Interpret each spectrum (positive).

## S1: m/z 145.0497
57.0339 7 C3H5O+ (loss of C3H4O3)
71.0494 32 C4H7O+ (loss of C2H2O3)
72.0810 12
81.0336 11 C5H5O+ (loss of CH2O2 + H2O)
83.0128 8 C4H3O2+ (loss of C2H6O2)
84.0809 9
84.9597 26
85.0284 11 C4H5O2+ (loss of C2H4O2)
87.0441 4 C4H7O2+ (loss of C2H2O2)
97.0076 5
98.0599 6
98.0963 5
99.0440 100 C5H7O2+ (loss of CH2O2)
100.0483 6
100.0755 4
102.9701 6
121.9662 26
122.0193 87
123.9646 10
124.0153 4
127.0390 27 C6H7O3+ (loss of H2O)
145.0497 21 C6H9O4+ precursor
Tentative composition C6H9O4+. RT = 1.3 min

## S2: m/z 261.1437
57.0707 9 C4H9+
70.0653 18 C4H8N+
72.0815 4
84.0444 23 C4H6NO+
84.0809 12 C5H10N+
86.0965 100 C5H12N+
87.1003 5
116.0536 4
120.0823 14
129.1039 8
130.0503 12 C5H8NO3+
130.0878 7
132.0824 7
132.1021 48 C6H14NO2+
144.0826 14
147.1149 7
159.0917 18 C10H11N2+
170.0623 6
198.1158 10
244.1212 7
245.0958 17
261.1474 10 C11H21N2O5+ precursor
[M+H]+ of C11H20N2O5; a weak lead is gamma-Glutamylleucine, CC(C)CC(NC(=O)CCC(N)C(=O)O)C(=O)O or something close to it. Class: Carboxylic acids and derivatives. RT = 1.3 min.
Candidates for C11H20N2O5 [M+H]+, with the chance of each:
- gamma-Glutamylleucine, CC(C)CC(NC(=O)CCC(N)C(=O)O)C(=O)O: 0.51
- gamma-Glu-Ile, CCC(C)C(NC(=O)CCC(N)C(=O)O)C(=O)O: 0.05
- other: 0.44

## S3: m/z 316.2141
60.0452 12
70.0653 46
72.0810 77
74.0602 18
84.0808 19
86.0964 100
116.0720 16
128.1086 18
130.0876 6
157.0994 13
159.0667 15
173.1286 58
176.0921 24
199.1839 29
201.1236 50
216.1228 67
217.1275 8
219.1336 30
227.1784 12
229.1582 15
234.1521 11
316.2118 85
Fragments with one fitting formula: 86.0964 C5H12N+, 84.0808 C5H10N+, 74.0602 C3H8NO+, 72.0810 C4H10N+, 70.0653 C4H8N+, 60.0452 C2H6NO+. No confident formula. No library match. RT = 1.4 min

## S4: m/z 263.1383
60.0448 23 C2H6NO+
70.0654 100 C4H8N+
71.0692 3
72.0815 10 C4H10N+
74.0608 4
84.0448 4
84.0808 21 C5H10N+
86.0605 4 C4H8NO+
86.0965 84 C5H12N+
102.0554 3
104.0537 5
110.0717 16
120.0809 74 C8H10N+
122.0714 28
129.1036 10
132.0821 4
144.0497 5
150.0602 11
159.0935 4
240.0204 3
245.0957 4
263.1384 18 C14H19N2O3+ precursor
[M+H]+ of C14H18N2O3; a weak lead is Prolylyphenylalanine, O=C(O)C(Cc1ccccc1)NC(=O)C1CCCN1 or something close to it. Class: Carboxylic acids and derivatives. RT = 1.4 min.
Candidates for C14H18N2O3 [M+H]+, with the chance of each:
- Prolylyphenylalanine, O=C(O)C(Cc1ccccc1)NC(=O)C1CCCN1: 0.68
- other: 0.32

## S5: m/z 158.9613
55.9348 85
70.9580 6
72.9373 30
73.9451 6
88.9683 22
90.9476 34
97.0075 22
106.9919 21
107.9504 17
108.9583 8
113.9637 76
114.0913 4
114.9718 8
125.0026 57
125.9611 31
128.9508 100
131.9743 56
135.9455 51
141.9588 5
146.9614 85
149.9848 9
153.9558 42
Likely inorganic or metal-containing ion. RT = 1.4 min

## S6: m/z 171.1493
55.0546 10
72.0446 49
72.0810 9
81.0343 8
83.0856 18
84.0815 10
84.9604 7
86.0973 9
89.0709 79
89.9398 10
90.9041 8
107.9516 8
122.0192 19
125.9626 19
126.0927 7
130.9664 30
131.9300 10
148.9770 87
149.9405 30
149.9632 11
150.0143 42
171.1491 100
Composition C9H19N2O+; not identified further. RT = 1.3 min

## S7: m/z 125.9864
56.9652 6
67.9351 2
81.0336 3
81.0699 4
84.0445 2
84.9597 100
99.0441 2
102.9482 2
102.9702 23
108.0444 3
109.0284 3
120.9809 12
Probably not a sample metabolite as such: calcium adduct ion, CaC3H4NO2+. RT = 1.4 min

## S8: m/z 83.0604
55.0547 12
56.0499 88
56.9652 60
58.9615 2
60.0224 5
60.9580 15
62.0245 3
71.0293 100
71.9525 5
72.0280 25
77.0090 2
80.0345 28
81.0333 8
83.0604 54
Tentative composition C4H7N2+. This spectrum alone may not be enough to confirm it. Some main peaks are unassigned, so the spectrum may be mixed. RT = 1.4 min

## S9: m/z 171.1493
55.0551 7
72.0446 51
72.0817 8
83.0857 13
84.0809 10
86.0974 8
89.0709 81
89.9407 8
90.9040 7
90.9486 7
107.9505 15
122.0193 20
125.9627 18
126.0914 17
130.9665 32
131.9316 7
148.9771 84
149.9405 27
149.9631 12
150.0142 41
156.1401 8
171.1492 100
Composition C9H19N2O+; not identified further. RT = 1.4 min

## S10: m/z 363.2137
57.0706 18 C4H9+
70.0658 6 C4H8N+
72.0815 22 C4H10N+
84.0814 6 C5H10N+
86.0963 25 C5H12N+
120.0822 16
121.0648 45 C8H9O+
123.0441 100 C7H7O2+
149.0247 14
149.0597 72 C9H9O2+
150.0914 27 C9H12NO+
164.1078 9 C10H14NO+
166.0738 5
186.1151 14 C12H14N2+•
203.1047 8
217.1377 4
231.0986 6 C9H15N2O5+
242.1278 4
263.1785 5
309.1800 80 C16H25N2O4+ (loss of 3 H2O)
310.1863 13
327.1952 5
Likely formula C16H30N2O7 ([M+H]+, ion C16H31N2O7+). This scan alone may not settle the call. RT = 1.4 min

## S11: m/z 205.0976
70.0657 3
116.0543 5
118.0666 7
126.0560 2
128.9511 3
132.0826 2
144.0809 9 C10H10N+ (loss of CH3NO2)
146.0601 68 C9H8NO+ (loss of C2H5NO)
146.9623 2
147.0654 9
159.0914 8 C10H11N2+ tryptophan immonium
163.9418 2
170.0613 3
176.0728 2
178.0499 36
179.0557 4
188.0707 100 C11H10NO2+ (loss of NH3)
189.0744 13
201.9364 6
[M+H]+ of C11H12N2O2, probably Tryptophan, NC(Cc1c[nH]c2ccccc12)C(=O)O. This scan alone may not settle the call. RT = 1.3 min.
Candidates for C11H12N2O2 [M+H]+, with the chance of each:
- Tryptophan, NC(Cc1c[nH]c2ccccc12)C(=O)O: 0.74
- 2-(1H-indol-3-ylmethylamino)acetic acid, O=C(O)CNCc1c[nH]c2ccccc12: 0.09
- other: 0.17

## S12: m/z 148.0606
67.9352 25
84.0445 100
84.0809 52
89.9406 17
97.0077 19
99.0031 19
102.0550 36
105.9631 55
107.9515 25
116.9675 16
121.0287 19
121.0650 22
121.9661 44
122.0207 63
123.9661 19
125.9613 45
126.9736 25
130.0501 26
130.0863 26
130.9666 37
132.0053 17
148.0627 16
[M+H]+ of C5H9NO4, probably glutamic acid, NC(CCC(=O)O)C(=O)O. Some main peaks are unassigned, so the spectrum may be mixed. RT = 1.2 min

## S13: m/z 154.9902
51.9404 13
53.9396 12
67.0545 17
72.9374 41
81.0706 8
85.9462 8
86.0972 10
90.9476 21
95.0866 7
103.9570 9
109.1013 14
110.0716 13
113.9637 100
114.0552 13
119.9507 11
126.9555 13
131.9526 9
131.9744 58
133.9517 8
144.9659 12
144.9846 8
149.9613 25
Likely inorganic or metal-containing ion. RT = 1.3 min

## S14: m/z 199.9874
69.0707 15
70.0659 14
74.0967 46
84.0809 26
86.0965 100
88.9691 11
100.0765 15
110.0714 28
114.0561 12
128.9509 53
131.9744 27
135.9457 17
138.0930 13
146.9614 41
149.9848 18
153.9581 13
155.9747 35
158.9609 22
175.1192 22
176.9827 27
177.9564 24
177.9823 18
Probably not a sample metabolite as such: iron adduct ion, FeC5H8N2O3+. This scan alone may not settle the call. RT = 1.4 min

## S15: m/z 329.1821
61.0113 11
70.0654 69 C4H8N+
72.0810 80 C4H10N+
74.0607 6 C3H8NO+
84.0815 6 C5H10N+
86.0964 34 C5H12N+
87.0559 6 C3H7N2O+
88.0215 40
116.0706 69 C5H10NO2+
127.0881 19
129.1032 6 C6H13N2O+
130.0321 36
141.1026 21 C7H13N2O+
158.0271 32
169.0973 26 C8H13N2O2+
171.1150 13
186.1238 100 C8H16N3O2+
187.1293 13
199.1091 7
214.1183 45 C9H16N3O3+
217.1183 33 C9H17N2O4+
229.1543 33 C11H21N2O3+
[M+H]+ of C14H24N4O5; a weak lead is Asn-Val-Pro, CC(C)C(NC(=O)C(N)CC(N)=O)C(=O)N1CCCC1C(=O)O or something close to it. Class: Carboxylic acids and derivatives. RT = 1.2 min.
Candidates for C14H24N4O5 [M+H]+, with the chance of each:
- Asn-Val-Pro, CC(C)C(NC(=O)C(N)CC(N)=O)C(=O)N1CCCC1C(=O)O: 0.65
- other: 0.35

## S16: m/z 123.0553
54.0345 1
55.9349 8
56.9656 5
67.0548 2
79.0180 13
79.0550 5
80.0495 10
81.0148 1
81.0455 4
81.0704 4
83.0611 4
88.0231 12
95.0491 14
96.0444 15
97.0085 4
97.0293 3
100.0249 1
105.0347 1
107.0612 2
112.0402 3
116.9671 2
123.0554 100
Likely formula C6H6N2O ([M+H]+, ion C6H7N2O+). RT = 1.4 min

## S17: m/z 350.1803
60.0816 3 C3H10N+
70.0658 3 C4H8N+
72.0815 4 C4H10N+
84.0450 1 C4H6NO+
86.0965 6 C5H12N+
111.0440 4 C6H7O2+
120.0807 8 C8H10N+
130.1237 1 C7H16NO+
136.0775 4
141.0675 1
143.1190 1
148.1332 4 C7H18NO2+
185.0826 1 C12H11NO+•
186.0879 2
190.1437 5 C9H20NO3+
232.1575 5
235.1105 1
262.1310 1
290.1592 11 C13H24NO6+ (loss of C2H4O2)
291.1667 2
322.1546 3
350.1805 100 C15H28NO8+ precursor
Tentative composition C15H28NO8+. RT = 1.3 min

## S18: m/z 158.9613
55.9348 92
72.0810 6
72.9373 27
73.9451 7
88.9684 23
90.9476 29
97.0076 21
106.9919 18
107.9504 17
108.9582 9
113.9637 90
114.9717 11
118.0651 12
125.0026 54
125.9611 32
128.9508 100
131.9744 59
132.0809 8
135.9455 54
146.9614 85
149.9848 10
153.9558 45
Likely inorganic or metal-containing ion. RT = 1.2 min

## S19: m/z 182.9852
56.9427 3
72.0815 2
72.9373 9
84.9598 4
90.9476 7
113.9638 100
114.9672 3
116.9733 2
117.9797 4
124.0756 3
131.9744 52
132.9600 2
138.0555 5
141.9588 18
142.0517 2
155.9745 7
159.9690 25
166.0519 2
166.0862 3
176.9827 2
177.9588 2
Likely inorganic or metal-containing ion. RT = 1.5 min

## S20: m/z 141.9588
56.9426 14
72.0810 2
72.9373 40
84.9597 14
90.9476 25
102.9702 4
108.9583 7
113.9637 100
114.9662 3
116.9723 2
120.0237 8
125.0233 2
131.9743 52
Likely inorganic or metal-containing ion. RT = 1.4 min

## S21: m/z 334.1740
70.0659 13 C4H8N+
72.0813 9 C4H10N+
74.0609 13 C3H8NO+
84.0812 6 C5H10N+
86.0964 62 C5H12N+
102.0558 6 C4H8NO2+
116.0714 4 C5H10NO2+
120.0669 5
130.0669 14
130.0862 31 C6H12NO2+
157.0994 11
158.0616 9
159.0811 4 C11H11O+
159.0937 15
175.0866 53 C10H11N2O+
175.1099 16 C10H13N3+•
176.0920 10
191.0869 5
203.0844 10 C16H11+
203.1060 18 C13H15O2+
221.0918 100 C11H13N2O3+
222.0990 13 C11H14N2O3+•
Tentative composition C17H24N3O4+. This scan alone may not settle the call. RT = 1.3 min.
Candidates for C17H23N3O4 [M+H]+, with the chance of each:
- CC(C)CC(NC(=O)C(N)CC1C(=O)Nc2ccccc21)C(=O)O: 0.09
- CC(C)CC(N)C(=O)NC(CC1C(=O)Nc2ccccc21)C(=O)O (in silico): 0.05
- other: 0.86

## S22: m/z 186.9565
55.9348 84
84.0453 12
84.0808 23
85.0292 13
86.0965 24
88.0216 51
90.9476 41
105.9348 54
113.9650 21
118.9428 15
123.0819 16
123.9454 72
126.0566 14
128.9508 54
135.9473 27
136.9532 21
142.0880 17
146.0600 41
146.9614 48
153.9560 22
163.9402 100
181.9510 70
Likely inorganic or metal-containing ion. RT = 1.5 min

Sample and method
Organism: Mus musculus
MS platform: Q-Exactive
Preparation in this study: Fecal pellets extracted with 50/50 water/methanol; LC-MS/MS on a Q-Exactive.
Study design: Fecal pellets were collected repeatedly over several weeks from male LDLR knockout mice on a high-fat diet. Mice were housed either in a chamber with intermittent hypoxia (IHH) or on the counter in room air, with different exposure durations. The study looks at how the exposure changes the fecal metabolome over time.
Material: feces
Cage: 2
Dose: 8 weeks
Latitude and longitude as deposited: 32.84 N, 117.26 W
Medium: high-fat diet
Treatment: intermittent hypoxia (IHH)
Setting: In chamber
Genotype: LDLR knockout
Extract: 50/50 water/methanol
Time: collection 9
Study: Mouse Fecal Metabolites
